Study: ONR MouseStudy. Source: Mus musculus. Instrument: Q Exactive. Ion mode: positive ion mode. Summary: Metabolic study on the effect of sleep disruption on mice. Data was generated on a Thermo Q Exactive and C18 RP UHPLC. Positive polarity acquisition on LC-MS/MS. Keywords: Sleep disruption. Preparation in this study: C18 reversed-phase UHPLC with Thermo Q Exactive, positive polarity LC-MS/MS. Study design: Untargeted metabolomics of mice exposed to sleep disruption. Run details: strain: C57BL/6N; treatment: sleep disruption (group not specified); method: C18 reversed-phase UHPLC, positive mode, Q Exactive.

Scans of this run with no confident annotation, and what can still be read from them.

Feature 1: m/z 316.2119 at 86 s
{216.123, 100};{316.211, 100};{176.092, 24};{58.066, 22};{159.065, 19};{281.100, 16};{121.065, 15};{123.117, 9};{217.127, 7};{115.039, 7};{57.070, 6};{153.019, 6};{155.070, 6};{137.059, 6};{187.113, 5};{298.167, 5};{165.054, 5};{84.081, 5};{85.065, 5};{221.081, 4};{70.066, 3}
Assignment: [M+H]+ of C16H29NO5; best candidate, uncertain: COC(=O)CCC(=O)OCCN1C(C)(C)CC(O)CC1(C)C. (p = 0.60).
Peak formulas, by exact mass: 316.211 = C16H30NO5+ (precursor); 216.123 = C10H18NO4+; 176.092 = C7H14NO4+; 165.054 = C9H9O3+; 159.065 = C7H11O4+; 155.070 = C8H11O3+; 153.019 = C7H5O4+; 137.059 = C8H9O2+; 123.117 = C9H15+; 121.065 = C8H9O+; 115.039 = C5H7O3+; 85.065 = C5H9O+; 84.081 = C5H10N+; 58.066 = C3H8N+; 57.070 = C4H9+
Structure candidates for C16H29NO5 [M+H]+, most likely first: COC(=O)CCC(=O)OCCN1C(C)(C)CC(O)CC1(C)C 60%; C=C(CC(=O)OC)OOCCN1C(C)(C)CC(O)CC1(C)C 6%; COC(=O)CCC(=O)OCCN1C(C)(C)CCC(O)C1(C)C 3%; something else 31%

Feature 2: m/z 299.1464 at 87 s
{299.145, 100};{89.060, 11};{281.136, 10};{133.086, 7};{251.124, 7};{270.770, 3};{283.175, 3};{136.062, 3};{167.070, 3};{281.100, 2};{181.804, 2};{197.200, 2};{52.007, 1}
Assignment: Formula candidates: C13H24NaO6+ 0.13. Mass differences fit H2O to 281.136. Fragments with one fitting formula: 89.060 C4H9O2+. Commonly read as 89.060 (polyethylene glycol unit), though other structures fit.

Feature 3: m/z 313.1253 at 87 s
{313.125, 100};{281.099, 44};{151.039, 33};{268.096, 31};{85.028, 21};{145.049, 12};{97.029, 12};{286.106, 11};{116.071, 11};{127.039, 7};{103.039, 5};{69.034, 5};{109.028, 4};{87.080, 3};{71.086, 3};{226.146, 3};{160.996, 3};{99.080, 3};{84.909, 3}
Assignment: Mass differences fit CH4O to 281.099. Fragments with one fitting formula: 116.071 C5H10NO2+, 103.039 C4H7O3+, 99.080 C6H11O+, 97.029 C5H5O2+, 85.028 C4H5O2+, 71.086 C5H11+, 69.034 C4H5O+.

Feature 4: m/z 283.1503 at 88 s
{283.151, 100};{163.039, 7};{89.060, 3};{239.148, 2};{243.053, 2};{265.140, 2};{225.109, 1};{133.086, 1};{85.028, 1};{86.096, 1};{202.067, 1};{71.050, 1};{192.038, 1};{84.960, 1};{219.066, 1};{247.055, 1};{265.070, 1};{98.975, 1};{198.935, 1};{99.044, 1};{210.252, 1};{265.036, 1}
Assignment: Mass differences fit H2O to 265.140. Fragments with one fitting formula: 89.060 C4H9O2+, 86.096 C5H12N+, 85.028 C4H5O2+, 71.050 C4H7O+. Commonly read as 89.060 (polyethylene glycol unit), though other structures fit.

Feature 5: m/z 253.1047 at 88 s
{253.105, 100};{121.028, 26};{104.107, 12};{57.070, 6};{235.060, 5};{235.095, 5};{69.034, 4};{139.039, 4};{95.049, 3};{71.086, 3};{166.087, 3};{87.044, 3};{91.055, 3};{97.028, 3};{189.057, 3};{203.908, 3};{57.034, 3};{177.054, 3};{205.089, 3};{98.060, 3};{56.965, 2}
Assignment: Tentative composition C11H18NaO5+. Another ion of the same compound would help confirm this. (p = 0.54).
Peak formulas, by exact mass: 253.105 = C11H18NaO5+ (precursor); 139.039 = C7H7O3+; 121.028 = C7H5O2+; 97.028 = C5H5O2+; 95.049 = C6H7O+; 91.055 = C7H7+; 87.044 = C4H7O2+; 71.086 = C5H11+; 69.034 = C4H5O+; 57.070 = C4H9+; 57.034 = C3H5O+

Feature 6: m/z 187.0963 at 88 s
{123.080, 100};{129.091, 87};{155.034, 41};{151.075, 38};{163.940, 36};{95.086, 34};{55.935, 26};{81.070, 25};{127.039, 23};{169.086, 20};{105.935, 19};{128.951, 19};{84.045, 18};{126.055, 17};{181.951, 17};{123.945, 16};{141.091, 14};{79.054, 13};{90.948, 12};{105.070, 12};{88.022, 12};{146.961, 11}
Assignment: C9H15O4+; most likely C9H14O4 as [M+H]+. No structure assigned. (p = 0.84).
Peak formulas, by exact mass: 169.086 = C9H13O3+; 151.075 = C9H11O2+; 141.091 = C8H13O2+; 129.091 = C7H13O2+; 127.039 = C6H7O3+; 123.080 = C8H11O+; 105.070 = C8H9+; 95.086 = C7H11+; 81.070 = C6H9+; 79.054 = C6H7+

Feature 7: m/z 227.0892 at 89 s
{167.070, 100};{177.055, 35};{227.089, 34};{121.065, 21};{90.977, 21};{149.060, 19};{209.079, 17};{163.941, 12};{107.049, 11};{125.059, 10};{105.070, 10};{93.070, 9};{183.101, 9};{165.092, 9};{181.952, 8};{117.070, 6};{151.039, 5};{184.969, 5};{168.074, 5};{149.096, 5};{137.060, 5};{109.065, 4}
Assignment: C9H16NaO5+; most likely C9H16O5 as [M+Na]+. No structure assigned. Another ion of the same compound would help confirm this. (p = 0.84).
Peak formulas, by exact mass: 227.089 = C9H16NaO5+ (precursor); 209.079 = C9H14NaO4+; 167.070 = C9H11O3+; 149.060 = C9H9O2+; 137.060 = C8H9O2+; 125.059 = C7H9O2+; 121.065 = C8H9O+; 117.070 = C9H9+; 109.065 = C7H9O+; 107.049 = C7H7O+; 105.070 = C8H9+; 93.070 = C7H9+

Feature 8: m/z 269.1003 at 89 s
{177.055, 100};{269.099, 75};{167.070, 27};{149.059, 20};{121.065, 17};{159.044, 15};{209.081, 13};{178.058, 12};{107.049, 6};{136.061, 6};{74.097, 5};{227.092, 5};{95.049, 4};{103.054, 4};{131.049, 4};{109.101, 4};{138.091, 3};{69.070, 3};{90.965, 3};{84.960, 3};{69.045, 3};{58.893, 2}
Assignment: Mass differences fit C2H4O2 to 209.081. Fragments with one fitting formula: 74.097 C4H12N+.

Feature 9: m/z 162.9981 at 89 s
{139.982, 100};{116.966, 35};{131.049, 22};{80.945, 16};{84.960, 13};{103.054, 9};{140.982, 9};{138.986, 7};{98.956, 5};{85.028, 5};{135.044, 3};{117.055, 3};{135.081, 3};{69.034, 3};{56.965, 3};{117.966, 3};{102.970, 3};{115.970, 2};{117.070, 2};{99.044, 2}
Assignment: Reads as inorganic or metal-containing ion. (p = 0.80)

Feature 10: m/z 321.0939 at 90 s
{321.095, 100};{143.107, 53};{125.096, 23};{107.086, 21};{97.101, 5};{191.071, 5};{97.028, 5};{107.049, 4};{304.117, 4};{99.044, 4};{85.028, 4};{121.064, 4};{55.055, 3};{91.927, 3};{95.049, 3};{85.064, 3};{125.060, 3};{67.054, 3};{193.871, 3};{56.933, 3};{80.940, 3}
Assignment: Tentative composition C14H18NaO7+. Another ion of the same compound would help confirm this. (p = 0.77).
Peak formulas, by exact mass: 321.095 = C14H18NaO7+ (precursor); 191.071 = C11H11O3+; 143.107 = C8H15O2+; 125.096 = C8H13O+; 125.060 = C7H9O2+; 121.064 = C8H9O+; 107.086 = C8H11+; 107.049 = C7H7O+; 99.044 = C5H7O2+; 97.101 = C7H13+; 97.028 = C5H5O2+; 95.049 = C6H7O+; 85.064 = C5H9O+; 85.028 = C4H5O2+; 67.054 = C5H7+; 55.055 = C4H7+

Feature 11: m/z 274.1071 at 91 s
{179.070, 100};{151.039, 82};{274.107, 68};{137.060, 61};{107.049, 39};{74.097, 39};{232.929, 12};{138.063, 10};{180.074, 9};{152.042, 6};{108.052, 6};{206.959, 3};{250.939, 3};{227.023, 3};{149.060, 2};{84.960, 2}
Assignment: Tentative composition C15H16NO4+. (p = 0.65).
Peak formulas, by exact mass: 274.107 = C15H16NO4+ (precursor); 179.070 = C10H11O3+; 151.039 = C8H7O3+; 137.060 = C8H9O2+; 107.049 = C7H7O+

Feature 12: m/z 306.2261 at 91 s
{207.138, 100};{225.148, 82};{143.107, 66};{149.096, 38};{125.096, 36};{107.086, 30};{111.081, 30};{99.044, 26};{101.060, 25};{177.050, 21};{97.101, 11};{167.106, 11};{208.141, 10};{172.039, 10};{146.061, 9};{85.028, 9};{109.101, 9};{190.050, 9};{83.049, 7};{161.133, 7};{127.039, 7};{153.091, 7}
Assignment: Formula candidates: C15H32NO5+ 0.31. Fragments with one fitting formula: 161.133 C12H17+, 143.107 C8H15O2+, 109.101 C8H13+, 107.086 C8H11+, 101.060 C5H9O2+, 97.101 C7H13+, 85.028 C4H5O2+, 83.049 C5H7O+.

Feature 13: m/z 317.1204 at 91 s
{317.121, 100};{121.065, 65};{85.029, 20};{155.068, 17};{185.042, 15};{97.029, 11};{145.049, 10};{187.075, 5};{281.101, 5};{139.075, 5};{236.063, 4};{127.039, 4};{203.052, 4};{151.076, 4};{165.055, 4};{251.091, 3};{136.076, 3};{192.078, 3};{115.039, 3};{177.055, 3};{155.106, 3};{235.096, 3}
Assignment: C12H22NaO8+; most likely C12H22O8 as [M+Na]+. No structure assigned. This scan alone may not settle the call. (p = 0.87).
Peak formulas, by exact mass: 317.121 = C12H22NaO8+ (precursor); 203.052 = C6H12NaO6+; 185.042 = C6H10NaO5+; 177.055 = C10H9O3+; 165.055 = C9H9O3+; 155.106 = C9H15O2+; 155.068 = C6H12NaO3+; 151.076 = C9H11O2+; 145.049 = C6H9O4+; 139.075 = C8H11O2+; 127.039 = C6H7O3+; 121.065 = C8H9O+; 115.039 = C5H7O3+; 97.029 = C5H5O2+; 85.029 = C4H5O2+

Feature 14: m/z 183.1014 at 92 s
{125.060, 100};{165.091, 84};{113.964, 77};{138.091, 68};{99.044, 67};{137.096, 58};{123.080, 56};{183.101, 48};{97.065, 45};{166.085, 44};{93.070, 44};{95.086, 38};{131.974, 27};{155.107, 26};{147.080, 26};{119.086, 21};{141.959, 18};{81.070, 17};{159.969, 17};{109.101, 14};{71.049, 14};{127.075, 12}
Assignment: C10H15O3+; most likely C10H14O3 as [M+H]+. No structure assigned. (p = 0.83).
Peak formulas, by exact mass: 183.101 = C10H15O3+ (precursor); 165.091 = C10H13O2+; 155.107 = C9H15O2+; 147.080 = C10H11O+; 137.096 = C9H13O+; 127.075 = C7H11O2+; 125.060 = C7H9O2+; 123.080 = C8H11O+; 119.086 = C9H11+; 109.101 = C8H13+; 99.044 = C5H7O2+; 97.065 = C6H9O+; 95.086 = C7H11+; 93.070 = C7H9+; 81.070 = C6H9+; 71.049 = C4H7O+

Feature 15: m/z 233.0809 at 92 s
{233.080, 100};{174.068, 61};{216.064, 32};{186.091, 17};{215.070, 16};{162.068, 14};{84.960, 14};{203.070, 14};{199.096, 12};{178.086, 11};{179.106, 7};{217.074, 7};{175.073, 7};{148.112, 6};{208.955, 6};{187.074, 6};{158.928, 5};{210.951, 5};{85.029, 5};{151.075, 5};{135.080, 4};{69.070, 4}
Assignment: The ion is C13H13O4+.

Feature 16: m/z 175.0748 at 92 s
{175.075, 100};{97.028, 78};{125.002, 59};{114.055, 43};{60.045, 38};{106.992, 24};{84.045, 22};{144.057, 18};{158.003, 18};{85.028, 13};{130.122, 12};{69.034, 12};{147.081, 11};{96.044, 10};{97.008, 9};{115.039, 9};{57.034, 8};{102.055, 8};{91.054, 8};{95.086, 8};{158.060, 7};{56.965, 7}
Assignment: Tentative composition C11H11O2+.

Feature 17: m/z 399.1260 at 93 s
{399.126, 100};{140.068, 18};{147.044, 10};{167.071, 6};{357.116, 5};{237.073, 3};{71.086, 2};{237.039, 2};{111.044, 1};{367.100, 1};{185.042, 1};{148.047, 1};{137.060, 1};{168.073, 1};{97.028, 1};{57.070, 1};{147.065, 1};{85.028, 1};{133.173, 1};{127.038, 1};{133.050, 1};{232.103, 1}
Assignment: Mass differences fit C2H2O to 357.116, C6H10O5 to 237.073. Fragments with one fitting formula: 71.086 C5H11+.

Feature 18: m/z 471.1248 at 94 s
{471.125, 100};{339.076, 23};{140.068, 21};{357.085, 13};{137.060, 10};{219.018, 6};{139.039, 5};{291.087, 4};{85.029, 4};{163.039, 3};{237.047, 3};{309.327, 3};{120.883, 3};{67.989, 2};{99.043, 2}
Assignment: Tentative composition C22H24NaO10+. This scan alone may not settle the call.

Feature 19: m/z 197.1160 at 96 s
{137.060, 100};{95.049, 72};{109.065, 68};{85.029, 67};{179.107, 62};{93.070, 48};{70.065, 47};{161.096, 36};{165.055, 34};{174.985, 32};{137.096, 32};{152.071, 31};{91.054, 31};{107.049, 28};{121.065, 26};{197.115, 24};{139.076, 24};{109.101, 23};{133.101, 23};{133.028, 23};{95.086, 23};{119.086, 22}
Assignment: Mass differences fit H2O to 179.107, 2 H2O to 161.096, C2H4O2 to 137.096, CH2O2 + H2O to 133.101. Fragments with one fitting formula: 152.071 C8H10NO2+, 137.096 C9H13O+, 133.101 C10H13+, 121.065 C8H9O+, 119.086 C9H11+, 109.101 C8H13+, 109.065 C7H9O+, 107.049 C7H7O+, 95.086 C7H11+, 95.049 C6H7O+, 93.070 C7H9+, 91.054 C7H7+, 85.029 C4H5O2+. Commonly read as 91.054 (benzyl or tropylium), though other structures fit.

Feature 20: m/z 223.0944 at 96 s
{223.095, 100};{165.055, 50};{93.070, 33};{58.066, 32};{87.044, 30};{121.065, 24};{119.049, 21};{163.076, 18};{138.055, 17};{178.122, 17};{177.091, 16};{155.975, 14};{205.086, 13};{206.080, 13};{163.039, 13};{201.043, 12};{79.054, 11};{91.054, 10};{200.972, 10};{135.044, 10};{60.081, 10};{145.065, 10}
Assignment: Tentative composition C10H16NaO4+. This scan alone may not settle the call.

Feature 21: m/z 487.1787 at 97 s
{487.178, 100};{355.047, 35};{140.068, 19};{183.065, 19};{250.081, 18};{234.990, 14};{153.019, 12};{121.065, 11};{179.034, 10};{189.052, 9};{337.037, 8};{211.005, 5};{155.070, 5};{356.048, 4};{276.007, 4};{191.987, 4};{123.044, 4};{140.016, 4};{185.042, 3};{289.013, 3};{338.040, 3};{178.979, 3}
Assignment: Fragments with one fitting formula: 123.044 C7H7O2+.

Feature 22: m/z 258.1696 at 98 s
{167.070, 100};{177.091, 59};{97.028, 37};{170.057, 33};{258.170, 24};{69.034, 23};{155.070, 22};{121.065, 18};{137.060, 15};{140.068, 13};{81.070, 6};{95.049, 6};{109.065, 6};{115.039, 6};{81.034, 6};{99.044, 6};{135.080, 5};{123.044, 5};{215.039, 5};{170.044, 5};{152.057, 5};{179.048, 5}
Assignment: Tentative composition C13H24NO4+. The call may need more than this one scan. (p = 0.72).
Peak formulas, by exact mass: 258.170 = C13H24NO4+ (precursor); 177.091 = C11H13O2+; 170.057 = C8H10O4+•; 155.070 = C8H11O3+; 137.060 = C8H9O2+; 135.080 = C9H11O+; 123.044 = C7H7O2+; 121.065 = C8H9O+; 115.039 = C5H7O3+; 109.065 = C7H9O+; 99.044 = C5H7O2+; 97.028 = C5H5O2+; 95.049 = C6H7O+; 81.070 = C6H9+; 81.034 = C5H5O+; 69.034 = C4H5O+
